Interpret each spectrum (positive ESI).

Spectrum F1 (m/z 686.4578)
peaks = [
    (686.4646, 0.14, "C40H64NO8+ (precursor)"),
    (391.2823, 1.00, "C24H39O4+"),
    (279.1589, 0.30, "C16H23O4+"),
    (205.0846, 0.07),
    (167.0337, 0.06, "C8H7O4+"),
    (149.0226, 0.24, "C8H5O3+")
]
Ion formula probably C40H64NO8+. Another ion of the same compound would help confirm this. RT 3.4 min.

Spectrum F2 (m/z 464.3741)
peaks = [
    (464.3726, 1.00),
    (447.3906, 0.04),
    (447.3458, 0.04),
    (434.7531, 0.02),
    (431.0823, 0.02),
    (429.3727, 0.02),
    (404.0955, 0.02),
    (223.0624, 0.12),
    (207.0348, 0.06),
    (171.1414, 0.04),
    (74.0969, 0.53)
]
Candidate ion formulas, none certain: C28H50NO4+ (49% of fragment height). Assuming C28H50NO4+: fragments: 447.3458 C28H47O4+, 74.0969 C4H12N+. RT 3.4 min.

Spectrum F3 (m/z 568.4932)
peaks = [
    (551.4643, 0.90, "C34H63O5+"),
    (549.7248, 0.05),
    (533.4532, 1.00),
    (533.4327, 0.15),
    (515.4440, 0.51, "C34H59O3+"),
    (508.2538, 0.06),
    (497.4438, 0.21),
    (497.4176, 0.24, "C30H57O5+"),
    (487.4539, 0.06),
    (469.4388, 0.12, "C33H57O+"),
    (433.3664, 0.07),
    (417.3703, 0.04),
    (415.3589, 0.15),
    (399.3600, 0.04),
    (327.2141, 0.05),
    (279.2266, 0.15),
    (265.2194, 0.04),
    (265.2105, 0.08)
]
Ion formula probably C34H66NO5+. This spectrum alone may not be enough to confirm it. RT 3.4 min.

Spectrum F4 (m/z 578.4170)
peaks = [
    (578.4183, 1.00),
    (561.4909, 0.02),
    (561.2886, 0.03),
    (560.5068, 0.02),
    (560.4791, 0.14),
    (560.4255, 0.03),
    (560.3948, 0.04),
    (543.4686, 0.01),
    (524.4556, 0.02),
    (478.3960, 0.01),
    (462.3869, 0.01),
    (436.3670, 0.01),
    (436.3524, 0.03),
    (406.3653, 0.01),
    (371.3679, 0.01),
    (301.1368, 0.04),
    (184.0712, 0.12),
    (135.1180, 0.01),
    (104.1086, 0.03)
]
Ion formula probably C30H61NO7P+. RT 3.5 min.

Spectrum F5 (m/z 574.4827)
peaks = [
    (557.4563, 0.69, "C36H61O4+"),
    (539.4465, 0.16, "C36H59O3+"),
    (521.4368, 0.07, "C36H57O2+"),
    (442.3404, 0.04),
    (296.1996, 0.04, "C20H26NO+"),
    (279.2328, 0.17, "C18H31O2+"),
    (279.1592, 1.00, "C16H23O4+"),
    (277.2141, 0.14),
    (205.0856, 0.34, "C12H13O3+"),
    (149.0226, 0.54, "C8H5O3+")
]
Ion formula probably C36H64NO4+. RT 3.5 min.

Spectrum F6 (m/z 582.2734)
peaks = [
    (582.2816, 0.29),
    (565.2482, 1.00, "C29H43O7P2+"),
    (524.3766, 0.04),
    (509.1847, 0.25, "C25H35O7P2+"),
    (453.1313, 0.06),
    (279.1180, 0.07, "C22H15+"),
    (223.0524, 0.07, "C11H12O3P+"),
    (215.1420, 0.05, "C15H19O+")
]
Ion formula probably C29H46NO7P2+. RT 3.5 min.

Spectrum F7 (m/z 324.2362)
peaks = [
    (324.2359, 1.00, "C19H34NOS+ (precursor)"),
    (307.1470, 0.01),
    (289.1687, 0.01),
    (282.1824, 0.01),
    (242.2481, 0.01, "C15H32NO+"),
    (223.1071, 0.01),
    (186.0943, 0.01, "C9H16NOS+"),
    (179.1789, 0.01, "C13H23+"),
    (149.0223, 0.01),
    (146.0627, 0.14, "C6H12NOS+"),
    (123.1165, 0.04, "C9H15+"),
    (112.0758, 0.18, "C6H10NO+"),
    (109.1016, 0.01, "C8H13+"),
    (95.0841, 0.01),
    (84.0824, 0.01),
    (83.0863, 0.01, "C6H11+"),
    (69.0705, 0.03, "C5H9+")
]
Ion formula probably C19H34NOS+. RT 3.5 min.

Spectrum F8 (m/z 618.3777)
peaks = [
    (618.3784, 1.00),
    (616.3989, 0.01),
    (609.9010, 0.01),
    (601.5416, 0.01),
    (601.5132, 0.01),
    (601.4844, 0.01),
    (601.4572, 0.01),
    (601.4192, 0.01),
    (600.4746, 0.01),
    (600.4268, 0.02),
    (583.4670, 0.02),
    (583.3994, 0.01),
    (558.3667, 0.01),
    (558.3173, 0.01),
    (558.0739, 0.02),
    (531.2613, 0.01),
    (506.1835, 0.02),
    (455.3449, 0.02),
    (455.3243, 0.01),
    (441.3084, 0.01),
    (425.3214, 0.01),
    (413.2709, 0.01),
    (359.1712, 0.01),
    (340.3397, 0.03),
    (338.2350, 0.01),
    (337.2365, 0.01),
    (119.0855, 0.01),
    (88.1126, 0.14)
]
Low-mass fragments fit 119.0855 C9H11+, 88.1126 C5H14N+. RT 3.6 min.

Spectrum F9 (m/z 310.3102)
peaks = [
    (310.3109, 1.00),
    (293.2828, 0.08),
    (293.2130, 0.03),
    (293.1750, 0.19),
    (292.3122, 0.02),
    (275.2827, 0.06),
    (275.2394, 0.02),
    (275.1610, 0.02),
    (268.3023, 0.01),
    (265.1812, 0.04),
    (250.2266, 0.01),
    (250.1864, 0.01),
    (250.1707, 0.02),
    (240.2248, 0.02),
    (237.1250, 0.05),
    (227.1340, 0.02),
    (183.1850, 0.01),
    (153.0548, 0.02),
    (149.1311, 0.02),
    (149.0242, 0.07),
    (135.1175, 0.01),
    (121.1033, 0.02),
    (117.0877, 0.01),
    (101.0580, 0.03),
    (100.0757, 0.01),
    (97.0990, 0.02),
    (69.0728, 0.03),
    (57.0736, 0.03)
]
Ion formula probably C20H40NO+. RT 3.6 min.

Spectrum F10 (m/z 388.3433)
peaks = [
    (371.3171, 1.00, "C22H43O4+"),
    (371.2283, 0.05),
    (259.1902, 0.19, "C14H27O4+ from *OC(=O)CCCCC(=O)OCC(CC)CCCC"),
    (241.1769, 0.12),
    (147.0653, 0.13, "C6H11O4+"),
    (129.0545, 0.46, "C6H9O3+"),
    (111.0431, 0.15, "C6H7O2+"),
    (101.0604, 0.09, "C5H9O2+")
]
Likely Di(2-ethylhexyl) adipate, CCCCC(CC)COC(=O)CCCCC(=O)OCC(CC)CCCC (C22H42O4, [M+NH4]+). Likely class: Fatty Acyls. RT 3.6 min.
Ranked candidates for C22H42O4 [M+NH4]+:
85% Di(2-ethylhexyl) adipate, CCCCC(CC)COC(=O)CCCCC(=O)OCC(CC)CCCC
7% Dioctyl adipate, CCCCCCCCOC(=O)CCCCC(=O)OCCCCCCCC
8% other

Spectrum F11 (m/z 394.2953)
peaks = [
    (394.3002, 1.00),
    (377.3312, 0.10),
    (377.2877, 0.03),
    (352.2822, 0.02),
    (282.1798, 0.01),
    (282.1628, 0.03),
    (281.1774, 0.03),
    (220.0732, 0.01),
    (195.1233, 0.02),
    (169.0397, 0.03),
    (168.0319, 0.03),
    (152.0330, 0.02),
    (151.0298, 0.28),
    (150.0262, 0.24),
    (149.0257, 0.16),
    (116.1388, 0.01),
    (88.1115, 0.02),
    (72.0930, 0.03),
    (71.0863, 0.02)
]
Low-mass fragments fit 88.1115 C5H14N+, 71.0863 C5H11+. RT 3.7 min.

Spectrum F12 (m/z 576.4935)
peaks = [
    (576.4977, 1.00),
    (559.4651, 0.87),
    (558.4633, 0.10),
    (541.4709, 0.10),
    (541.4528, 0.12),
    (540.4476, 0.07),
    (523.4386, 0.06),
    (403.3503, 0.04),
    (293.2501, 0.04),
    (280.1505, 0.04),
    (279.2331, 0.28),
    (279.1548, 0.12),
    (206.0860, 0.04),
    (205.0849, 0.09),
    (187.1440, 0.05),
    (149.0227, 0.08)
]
Candidate ion formulas, none certain: C31H66N3O6+ (62% of fragment height). RT 3.7 min.

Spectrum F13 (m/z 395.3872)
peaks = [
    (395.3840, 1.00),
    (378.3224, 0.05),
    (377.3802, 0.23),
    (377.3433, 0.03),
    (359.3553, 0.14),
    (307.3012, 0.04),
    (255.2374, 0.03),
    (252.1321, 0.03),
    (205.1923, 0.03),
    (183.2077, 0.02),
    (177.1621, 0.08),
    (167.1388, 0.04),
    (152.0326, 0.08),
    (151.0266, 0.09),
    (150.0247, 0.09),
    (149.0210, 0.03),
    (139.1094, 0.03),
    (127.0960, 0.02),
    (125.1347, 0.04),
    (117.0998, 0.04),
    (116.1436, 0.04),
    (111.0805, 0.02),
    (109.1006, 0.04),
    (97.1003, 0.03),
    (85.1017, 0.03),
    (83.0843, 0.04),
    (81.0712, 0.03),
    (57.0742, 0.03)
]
Low-mass fragments fit 116.1436 C7H18N+, 111.0805 C7H11O+, 109.1006 C8H13+, 97.1003 C7H13+, 85.1017 C6H13+. RT 3.7 min.

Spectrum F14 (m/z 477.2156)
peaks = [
    (477.2170, 0.73, "C22H39O7P2+ (precursor)"),
    (435.1696, 1.00, "C19H33O7P2+"),
    (417.1575, 0.11, "C19H31O6P2+"),
    (379.1070, 0.13, "C15H25O7P2+"),
    (229.0024, 0.52, "C5H11O6P2+"),
    (183.0415, 0.21),
    (165.0311, 0.11, "C5H10O4P+"),
    (147.0195, 0.04),
    (117.0092, 0.05)
]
Ion formula probably C22H39O7P2+. Likely class: Benzene and substituted derivatives. RT 4.0 min.

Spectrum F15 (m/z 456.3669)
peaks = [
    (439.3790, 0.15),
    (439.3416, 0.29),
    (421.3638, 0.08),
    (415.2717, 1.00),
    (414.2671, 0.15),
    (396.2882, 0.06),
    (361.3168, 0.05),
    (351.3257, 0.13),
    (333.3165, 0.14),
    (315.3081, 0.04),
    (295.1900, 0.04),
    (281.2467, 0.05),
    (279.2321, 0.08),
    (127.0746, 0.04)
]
Composition C26H50NO5+; not identified further. This scan alone may not settle the call. Some main peaks are unassigned, so the spectrum may be mixed. RT 4.1 min.

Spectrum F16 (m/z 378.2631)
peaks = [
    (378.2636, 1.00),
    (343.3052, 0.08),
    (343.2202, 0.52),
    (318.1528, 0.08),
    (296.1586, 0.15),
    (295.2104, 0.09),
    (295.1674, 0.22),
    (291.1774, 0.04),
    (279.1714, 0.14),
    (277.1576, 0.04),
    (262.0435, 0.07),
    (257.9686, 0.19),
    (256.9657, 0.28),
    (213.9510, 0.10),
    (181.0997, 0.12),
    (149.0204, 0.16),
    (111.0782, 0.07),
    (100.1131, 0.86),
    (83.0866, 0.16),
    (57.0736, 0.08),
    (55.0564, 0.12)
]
Ion formula probably C22H36NO4+. This scan alone may not settle the call. RT 4.2 min.

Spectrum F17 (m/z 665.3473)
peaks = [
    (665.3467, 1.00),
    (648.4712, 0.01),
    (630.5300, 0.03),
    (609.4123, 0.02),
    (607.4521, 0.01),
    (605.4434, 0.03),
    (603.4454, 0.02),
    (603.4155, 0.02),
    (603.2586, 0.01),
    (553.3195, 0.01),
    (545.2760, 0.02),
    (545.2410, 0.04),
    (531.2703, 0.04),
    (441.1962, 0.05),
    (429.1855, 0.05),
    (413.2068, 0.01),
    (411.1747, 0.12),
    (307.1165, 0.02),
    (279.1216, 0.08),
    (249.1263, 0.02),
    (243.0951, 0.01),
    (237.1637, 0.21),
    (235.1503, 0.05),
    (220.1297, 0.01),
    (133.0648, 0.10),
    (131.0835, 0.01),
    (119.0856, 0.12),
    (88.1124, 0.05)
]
Low-mass fragments fit 119.0856 C9H11+, 88.1124 C5H14N+. RT 4.3 min.

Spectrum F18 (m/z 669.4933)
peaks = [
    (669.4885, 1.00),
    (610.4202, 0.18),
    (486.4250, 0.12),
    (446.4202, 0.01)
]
Neutral losses: C3H9N to 610.4202. Candidate ion formulas, none certain: C35H71N2NaO6P+ (92% of fragment height). RT 4.4 min.

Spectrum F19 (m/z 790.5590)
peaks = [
    (790.5579, 1.00, "C42H81NO10P+ (precursor)"),
    (772.5491, 0.37, "C42H79NO9P+"),
    (756.5621, 0.28),
    (754.5490, 0.02),
    (702.4594, 0.02),
    (605.5472, 0.02, "C39H73O4+"),
    (184.0733, 0.27, "C5H15NO4P+")
]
Ion formula probably C42H81NO10P+. RT 4.4 min.

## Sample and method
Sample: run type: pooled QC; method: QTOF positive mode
Title: Metabolomics Workbench ST000683 - GNPS - Untargeted Lipidomics for hepatic lipid profile wild type versus knockout
Accession: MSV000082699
